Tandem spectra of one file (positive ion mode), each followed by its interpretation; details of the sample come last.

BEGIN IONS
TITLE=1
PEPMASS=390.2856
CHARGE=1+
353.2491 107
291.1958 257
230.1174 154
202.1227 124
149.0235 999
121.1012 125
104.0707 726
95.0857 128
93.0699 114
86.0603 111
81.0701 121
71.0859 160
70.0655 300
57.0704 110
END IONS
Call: Low-mass fragments fit 104.0707 C4H10NO2+, 95.0857 C7H11+, 93.0699 C7H9+, 86.0603 C4H8NO+, 81.0701 C6H9+, 71.0859 C5H11+, 70.0655 C4H8N+, 57.0704 C4H9+. Retention time: 3.2 min.

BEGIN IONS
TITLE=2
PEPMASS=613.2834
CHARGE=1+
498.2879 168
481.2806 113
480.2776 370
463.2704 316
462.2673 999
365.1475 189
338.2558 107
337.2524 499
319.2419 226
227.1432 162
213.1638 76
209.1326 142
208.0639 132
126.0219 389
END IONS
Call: Tentatively 3-Sulfocholyltaurine, CC(CCC(=O)NCCS(=O)(=O)O)C1CCC2C3C(O)CC4CC(OS(=O)(=O)O)CCC4(C)C3CC(O)C12C or a related isomer (C26H45NO10S2, [M+NH4]+). Class: Steroids and steroid derivatives. (p = 0.52). Retention time: 3.3 min.
Assigned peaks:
  126.0219 = C2H8NO3S+
  208.0639 = C7H14NO4S+
  213.1638 = C16H21+
  227.1432 = C16H19O+
  365.1475 = C16H29O5S2+
  462.2673 = C22H40NO9+
  480.2776 = C22H42NO10+
Structure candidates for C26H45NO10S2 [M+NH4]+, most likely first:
  3-Sulfocholyltaurine, CC(CCC(=O)NCCS(=O)(=O)O)C1CCC2C3C(O)CC4CC(OS(=O)(=O)O)CCC4(C)C3CC(O)C12C (0.28)
  CC(CCC(=O)NCCS(=O)(=O)O)C1CCC2C3C(OS(=O)(=O)O)CC4CC(O)CCC4(C)C3CC(O)C12C (0.14)
  CC(CCC(=O)NCCS(=O)(=O)O)C1CCC2C3C(O)CC4CC(O)CCC4(C)C3CC(OS(=O)(=O)O)C12C (in silico) (0.03)
  not listed (0.55)

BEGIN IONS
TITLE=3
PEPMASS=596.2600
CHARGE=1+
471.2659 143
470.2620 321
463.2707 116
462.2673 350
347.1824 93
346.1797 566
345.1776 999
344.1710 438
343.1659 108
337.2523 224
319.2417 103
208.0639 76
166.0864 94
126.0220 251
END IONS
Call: Tentative composition C26H46NO10S2+. (p = 0.52). Retention time: 3.3 min.
Assigned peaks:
  126.0220 = C2H8NO3S+
  166.0864 = C9H12NO2+
  208.0639 = C7H14NO4S+
  319.2417 = C24H31+
  337.2523 = C24H33O+
  345.1776 = C13H29O10+
  462.2673 = C22H40NO9+
Structure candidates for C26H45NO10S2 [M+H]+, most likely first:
  3-Sulfocholyltaurine, CC(CCC(=O)NCCS(=O)(=O)O)C1CCC2C3C(O)CC4CC(OS(=O)(=O)O)CCC4(C)C3CC(O)C12C (0.35)
  not listed (0.65)

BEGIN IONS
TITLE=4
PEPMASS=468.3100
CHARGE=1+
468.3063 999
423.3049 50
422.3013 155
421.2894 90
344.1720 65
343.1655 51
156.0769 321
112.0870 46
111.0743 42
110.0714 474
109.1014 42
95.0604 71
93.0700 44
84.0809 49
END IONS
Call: Low-mass fragments fit 109.1014 C8H13+, 95.0604 C5H7N2+, 93.0700 C7H9+, 84.0809 C5H10N+. Retention time: 3.3 min.

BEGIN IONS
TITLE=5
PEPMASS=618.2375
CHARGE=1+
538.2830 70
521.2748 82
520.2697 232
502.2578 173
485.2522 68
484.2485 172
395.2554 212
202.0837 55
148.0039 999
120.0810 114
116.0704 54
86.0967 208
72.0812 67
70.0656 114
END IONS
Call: Tentatively 3-Sulfocholyltaurine, CC(CCC(=O)NCCS(=O)(=O)O)C1CCC2C3C(O)CC4CC(OS(=O)(=O)O)CCC4(C)C3CC(O)C12C or a related isomer (C26H45NO10S2, [M+Na]+). Class: Steroids and steroid derivatives. (p = 0.51). Retention time: 3.3 min.
Assigned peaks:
  70.0656 = C4H8N+
  72.0812 = C4H10N+
  86.0967 = C5H12N+
  116.0704 = C5H10NO2+
  120.0810 = C8H10N+
  202.0837 = C10H13NNaO2+
  520.2697 = C26H43NNaO6S+ (loss of H2O4S)
  538.2830 = C26H45NNaO7S+ (loss of SO3)
Structure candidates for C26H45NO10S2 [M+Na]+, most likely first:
  3-Sulfocholyltaurine, CC(CCC(=O)NCCS(=O)(=O)O)C1CCC2C3C(O)CC4CC(OS(=O)(=O)O)CCC4(C)C3CC(O)C12C (0.13)
  CC(CCC(=O)NCCS(=O)(=O)O)C1CCC2C3C(OS(=O)(=O)O)CC4CC(O)CCC4(C)C3CC(O)C12C (0.09)
  CC(CCC(=O)NCCS(=O)(=O)O)C1CCC2C3C(OS(=O)(=O)O)C(O)C4CC(O)CCC4(C)C3CCC12C (0.07)
  not listed (0.71)

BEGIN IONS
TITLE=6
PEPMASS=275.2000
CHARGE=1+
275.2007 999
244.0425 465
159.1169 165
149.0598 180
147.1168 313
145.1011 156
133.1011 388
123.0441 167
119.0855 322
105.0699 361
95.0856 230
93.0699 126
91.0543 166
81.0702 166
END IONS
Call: Low-mass fragments fit 159.1169 C12H15+, 147.1168 C11H15+, 145.1011 C11H13+, 133.1011 C10H13+, 119.0855 C9H11+, 105.0699 C8H9+, 95.0856 C7H11+, 93.0699 C7H9+, 91.0543 C7H7+, 81.0702 C6H9+. Retention time: 3.4 min.

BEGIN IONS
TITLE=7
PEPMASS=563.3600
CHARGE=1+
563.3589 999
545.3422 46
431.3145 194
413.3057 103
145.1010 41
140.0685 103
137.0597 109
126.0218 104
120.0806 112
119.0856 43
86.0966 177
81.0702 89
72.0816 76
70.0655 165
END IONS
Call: Low-mass fragments fit 145.1010 C11H13+, 120.0806 C8H10N+, 119.0856 C9H11+, 86.0966 C5H12N+, 81.0702 C6H9+, 72.0816 C4H10N+, 70.0655 C4H8N+. Retention time: 3.4 min.

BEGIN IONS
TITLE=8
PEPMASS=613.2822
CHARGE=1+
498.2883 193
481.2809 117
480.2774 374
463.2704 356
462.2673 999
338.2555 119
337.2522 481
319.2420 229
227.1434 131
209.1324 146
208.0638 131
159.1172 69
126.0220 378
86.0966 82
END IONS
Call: Tentatively 3-Sulfocholyltaurine, CC(CCC(=O)NCCS(=O)(=O)O)C1CCC2C3C(O)CC4CC(OS(=O)(=O)O)CCC4(C)C3CC(O)C12C or a related isomer (C26H45NO10S2, [M+NH4]+). Class: Steroids and steroid derivatives. (p = 0.52). Retention time: 3.4 min.
Assigned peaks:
  86.0966 = C5H12N+
  126.0220 = C2H8NO3S+
  159.1172 = C12H15+
  208.0638 = C7H14NO4S+
  227.1434 = C16H19O+
  462.2673 = C22H40NO9+
  480.2774 = C22H42NO10+
Structure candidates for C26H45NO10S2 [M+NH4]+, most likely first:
  3-Sulfocholyltaurine, CC(CCC(=O)NCCS(=O)(=O)O)C1CCC2C3C(O)CC4CC(OS(=O)(=O)O)CCC4(C)C3CC(O)C12C (0.28)
  CC(CCC(=O)NCCS(=O)(=O)O)C1CCC2C3C(OS(=O)(=O)O)CC4CC(O)CCC4(C)C3CC(O)C12C (0.14)
  CC(CCC(=O)NCCS(=O)(=O)O)C1CCC2C3C(O)CC4CC(O)CCC4(C)C3CC(OS(=O)(=O)O)C12C (in silico) (0.03)
  not listed (0.55)

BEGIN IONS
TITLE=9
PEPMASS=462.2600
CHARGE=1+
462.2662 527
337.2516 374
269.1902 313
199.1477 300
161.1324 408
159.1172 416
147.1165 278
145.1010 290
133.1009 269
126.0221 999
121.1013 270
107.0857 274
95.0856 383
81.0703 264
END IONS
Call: Low-mass fragments fit 161.1324 C12H17+, 159.1172 C12H15+, 147.1165 C11H15+, 145.1010 C11H13+, 133.1009 C10H13+, 107.0857 C8H11+, 95.0856 C7H11+, 81.0703 C6H9+. Ranked ion formulas (unconfirmed): C24H36N3O6+, score 0.15; C22H41NO7P+, score 0.14. Retention time: 3.5 min.

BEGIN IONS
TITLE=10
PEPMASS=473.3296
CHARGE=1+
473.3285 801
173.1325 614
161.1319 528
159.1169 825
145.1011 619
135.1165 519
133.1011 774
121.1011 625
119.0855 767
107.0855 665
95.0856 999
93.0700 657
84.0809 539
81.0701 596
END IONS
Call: Low-mass fragments fit 173.1325 C13H17+, 161.1319 C12H17+, 159.1169 C12H15+, 145.1011 C11H13+, 135.1165 C10H15+, 133.1011 C10H13+, 119.0855 C9H11+, 107.0855 C8H11+, 95.0856 C7H11+, 93.0700 C7H9+, 84.0809 C5H10N+, 81.0701 C6H9+. Retention time: 3.5 min.

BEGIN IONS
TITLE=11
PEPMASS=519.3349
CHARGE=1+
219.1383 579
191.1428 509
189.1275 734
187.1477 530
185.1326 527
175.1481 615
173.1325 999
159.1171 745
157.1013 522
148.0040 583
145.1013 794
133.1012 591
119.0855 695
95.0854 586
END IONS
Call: Low-mass fragments fit 173.1325 C13H17+, 159.1171 C12H15+, 157.1013 C12H13+, 145.1013 C11H13+, 133.1012 C10H13+, 119.0855 C9H11+, 95.0854 C7H11+. Retention time: 3.5 min.

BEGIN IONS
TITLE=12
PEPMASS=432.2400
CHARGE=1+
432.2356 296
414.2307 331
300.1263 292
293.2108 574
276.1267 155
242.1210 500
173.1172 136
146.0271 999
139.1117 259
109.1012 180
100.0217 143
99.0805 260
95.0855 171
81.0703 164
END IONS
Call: Likely formula C21H37NO6S ([M+H]+, ion C21H38NO6S+). (p = 0.87). Retention time: 3.6 min.
Assigned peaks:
  81.0703 = C6H9+
  95.0855 = C7H11+
  99.0805 = C6H11O+
  100.0217 = C4H6NS+
  109.1012 = C8H13+
  139.1117 = C9H15O+
  146.0271 = C5H8NO2S+
  173.1172 = C9H17O3+
  242.1210 = C12H20NO2S+
  276.1267 = C12H22NO4S+
  293.2108 = C18H29O3+
  300.1263 = C14H22NO4S+
  414.2307 = C21H36NO5S+ (loss of H2O)

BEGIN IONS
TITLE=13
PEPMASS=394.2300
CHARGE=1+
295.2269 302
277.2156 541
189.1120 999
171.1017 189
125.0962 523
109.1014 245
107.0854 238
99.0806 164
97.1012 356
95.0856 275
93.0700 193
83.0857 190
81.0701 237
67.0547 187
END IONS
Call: Low-mass fragments fit 109.1014 C8H13+, 107.0854 C8H11+, 97.1012 C7H13+, 95.0856 C7H11+, 93.0700 C7H9+, 83.0857 C6H11+, 81.0701 C6H9+, 67.0547 C5H7+. Retention time: 3.7 min.

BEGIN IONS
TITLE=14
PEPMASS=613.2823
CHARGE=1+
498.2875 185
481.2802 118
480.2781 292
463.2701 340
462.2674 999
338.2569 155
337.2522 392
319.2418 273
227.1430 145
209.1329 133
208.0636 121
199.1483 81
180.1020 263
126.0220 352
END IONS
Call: Tentatively 3-Sulfocholyltaurine, CC(CCC(=O)NCCS(=O)(=O)O)C1CCC2C3C(O)CC4CC(OS(=O)(=O)O)CCC4(C)C3CC(O)C12C or a related isomer (C26H45NO10S2, [M+NH4]+). Class: Steroids and steroid derivatives. (p = 0.52). Retention time: 3.8 min.
Assigned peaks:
  126.0220 = C2H8NO3S+
  180.1020 = C10H14NO2+
  199.1483 = C15H19+
  208.0636 = C7H14NO4S+
  227.1430 = C16H19O+
  462.2674 = C22H40NO9+
  480.2781 = C22H42NO10+
Structure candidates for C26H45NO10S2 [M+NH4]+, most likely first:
  3-Sulfocholyltaurine, CC(CCC(=O)NCCS(=O)(=O)O)C1CCC2C3C(O)CC4CC(OS(=O)(=O)O)CCC4(C)C3CC(O)C12C (0.28)
  CC(CCC(=O)NCCS(=O)(=O)O)C1CCC2C3C(OS(=O)(=O)O)CC4CC(O)CCC4(C)C3CC(O)C12C (0.14)
  CC(CCC(=O)NCCS(=O)(=O)O)C1CCC2C3C(O)CC4CC(O)CCC4(C)C3CC(OS(=O)(=O)O)C12C (in silico) (0.03)
  not listed (0.55)

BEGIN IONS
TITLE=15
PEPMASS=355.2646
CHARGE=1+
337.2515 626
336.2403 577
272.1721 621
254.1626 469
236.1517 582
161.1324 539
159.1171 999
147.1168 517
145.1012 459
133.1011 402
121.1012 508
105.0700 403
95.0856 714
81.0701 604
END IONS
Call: Likely formula C24H38O4 ([M+H-2H2O]+, ion C24H35O2+). Class: Steroids and steroid derivatives. (p = 0.74). Retention time: 4.0 min.
Assigned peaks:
  81.0701 = C6H9+
  95.0856 = C7H11+
  105.0700 = C8H9+
  133.1011 = C10H13+
  145.1012 = C11H13+
  147.1168 = C11H15+
  159.1171 = C12H15+
  161.1324 = C12H17+
  337.2515 = C24H33O+ (loss of H2O)
Structure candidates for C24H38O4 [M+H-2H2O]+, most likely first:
  CC(CCC(=O)O)C1CCC2C3C(O)CC4CCC=CC4(C)C3CC(O)C12C (0.06)
  Apocholic acid, CC(CCC(=O)O)C1CCC2=C3CCC4CC(O)CCC4(C)C3CC(O)C21C (0.06)
  not listed (0.88)

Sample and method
Organism or sample type: Mus musculus
MS platform: Q Exactive
Study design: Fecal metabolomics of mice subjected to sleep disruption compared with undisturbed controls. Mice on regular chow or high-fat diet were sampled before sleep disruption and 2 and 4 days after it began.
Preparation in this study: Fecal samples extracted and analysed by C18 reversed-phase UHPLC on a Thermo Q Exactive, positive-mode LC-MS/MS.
Time: day 4 of sleep disruption
Method: C18 RP UHPLC, Q Exactive, positive mode
Material: feces
Treatment: sleep disruption
Medium: regular chow diet
Latitude and longitude as deposited: 42.06 N, 87.67 W
Strain: C57BL/6N
Dataset: ONR MouseStudy
